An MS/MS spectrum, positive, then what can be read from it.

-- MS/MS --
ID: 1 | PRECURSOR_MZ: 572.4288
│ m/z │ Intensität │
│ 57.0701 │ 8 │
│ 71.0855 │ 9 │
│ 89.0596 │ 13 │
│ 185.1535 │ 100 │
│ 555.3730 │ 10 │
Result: Fragments with one fitting formula: 89.0596 C4H9O2+, 71.0855 C5H11+, 57.0701 C4H9+. Tentative formulas, best first: C28H63NO8P+ (86% of fragment height). RT = 7.0 min

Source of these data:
Organism or sample type: Pseudomonas aeruginosa
Acquired on: Q Exactive
Extract: methanol
Material: culture
Strain: isolate VVP8
Health: cystic fibrosis clinical isolate
Medium: Lysogeny Broth (LB)
Title: P aeruginosa specialized metabolome
Keywords: cystic fibrosis, pseudomonas
Repository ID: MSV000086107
